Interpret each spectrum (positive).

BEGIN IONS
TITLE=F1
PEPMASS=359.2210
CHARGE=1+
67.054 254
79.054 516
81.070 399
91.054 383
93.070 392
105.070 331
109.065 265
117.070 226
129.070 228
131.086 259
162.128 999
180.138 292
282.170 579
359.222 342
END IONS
Main product ions: 93.070 C7H9+, 81.070 C6H9+, 79.054 C6H7+. Ion formula C22H31O4+; adduct and structure open. Observed at 2.8 min.

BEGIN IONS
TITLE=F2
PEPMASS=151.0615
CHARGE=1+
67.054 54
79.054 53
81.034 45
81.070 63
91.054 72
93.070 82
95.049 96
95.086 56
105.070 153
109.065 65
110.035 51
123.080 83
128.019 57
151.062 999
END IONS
Ion formula C6H7N4O+; adduct and structure open. Observed at 2.7 min.

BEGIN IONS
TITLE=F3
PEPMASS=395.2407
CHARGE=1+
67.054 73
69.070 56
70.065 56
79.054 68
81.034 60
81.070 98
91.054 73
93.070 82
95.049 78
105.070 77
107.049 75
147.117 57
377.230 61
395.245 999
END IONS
Mass differences fit H2O to 377.230. By mass alone: 107.049 C7H7O+, 105.070 C8H9+, 95.049 C6H7O+, 93.070 C7H9+, 91.054 C7H7+, 81.070 C6H9+, 79.054 C6H7+, 67.054 C5H7+. Often a marker: 91.054 (benzyl or tropylium); isomers are possible. Observed at 2.8 min.

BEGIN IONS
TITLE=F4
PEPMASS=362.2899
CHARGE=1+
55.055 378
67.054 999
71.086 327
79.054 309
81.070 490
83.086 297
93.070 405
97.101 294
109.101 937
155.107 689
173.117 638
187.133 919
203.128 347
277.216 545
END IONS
Assigned ions: 187.133 C10H19O3+, 109.101 C8H13+, 67.054 C5H7+. Likely formula C19H36O5 ([M+NH4]+, ion C19H40NO5+). Observed at 2.9 min.

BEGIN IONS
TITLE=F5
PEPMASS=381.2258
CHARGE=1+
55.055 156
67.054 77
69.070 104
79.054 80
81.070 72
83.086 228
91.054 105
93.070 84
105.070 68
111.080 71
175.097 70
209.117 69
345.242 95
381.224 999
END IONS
By mass alone: 93.070 C7H9+, 91.054 C7H7+, 83.086 C6H11+, 81.070 C6H9+, 79.054 C6H7+, 69.070 C5H9+, 67.054 C5H7+, 55.055 C4H7+. Often a marker: 91.054 (benzyl or tropylium); isomers are possible. Observed at 2.7 min.

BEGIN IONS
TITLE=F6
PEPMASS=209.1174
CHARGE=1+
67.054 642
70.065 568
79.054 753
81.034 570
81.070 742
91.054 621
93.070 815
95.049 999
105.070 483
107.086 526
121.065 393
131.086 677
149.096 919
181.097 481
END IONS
Mass differences fit C2H4O2 to 149.096. By mass alone: 149.096 C10H13O+, 131.086 C10H11+, 95.049 C6H7O+, 93.070 C7H9+, 91.054 C7H7+, 81.070 C6H9+, 79.054 C6H7+, 67.054 C5H7+. Often a marker: 91.054 (benzyl or tropylium); isomers are possible. Observed at 2.7 min.

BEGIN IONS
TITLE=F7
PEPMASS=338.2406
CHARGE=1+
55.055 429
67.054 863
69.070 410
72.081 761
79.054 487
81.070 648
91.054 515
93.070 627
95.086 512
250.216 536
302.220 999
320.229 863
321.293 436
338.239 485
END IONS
Mass differences fit 2 H2O to 302.220. By mass alone: 95.086 C7H11+, 93.070 C7H9+, 91.054 C7H7+, 81.070 C6H9+, 79.054 C6H7+, 72.081 C4H10N+, 67.054 C5H7+, 55.055 C4H7+. Often a marker: 91.054 (benzyl or tropylium); isomers are possible. Observed at 2.8 min.

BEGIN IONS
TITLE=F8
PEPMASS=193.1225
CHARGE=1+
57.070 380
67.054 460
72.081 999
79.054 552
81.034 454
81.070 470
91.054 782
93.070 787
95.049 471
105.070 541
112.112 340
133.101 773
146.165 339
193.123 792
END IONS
Mass differences fit C2H4O2 to 133.101. By mass alone: 133.101 C10H13+, 105.070 C8H9+, 95.049 C6H7O+, 93.070 C7H9+, 91.054 C7H7+, 81.070 C6H9+, 79.054 C6H7+, 72.081 C4H10N+. Often a marker: 91.054 (benzyl or tropylium); isomers are possible. Observed at 2.8 min.

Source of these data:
Species: Mus musculus
MS platform: Q Exactive
Preparation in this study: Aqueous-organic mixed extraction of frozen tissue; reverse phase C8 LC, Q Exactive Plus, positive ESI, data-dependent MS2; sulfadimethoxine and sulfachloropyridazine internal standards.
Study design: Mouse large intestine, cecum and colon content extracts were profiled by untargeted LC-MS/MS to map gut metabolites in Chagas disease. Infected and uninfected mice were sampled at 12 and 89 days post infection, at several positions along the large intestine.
Setting: 2.5 cm from anus
Time: 89 days post infection
Method: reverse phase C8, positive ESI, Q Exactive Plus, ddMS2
Treatment: Trypanosoma cruzi infection
Health: Chagas disease
Material: large intestine tissue
Study: Mice GIMap Large-Intestine Positive
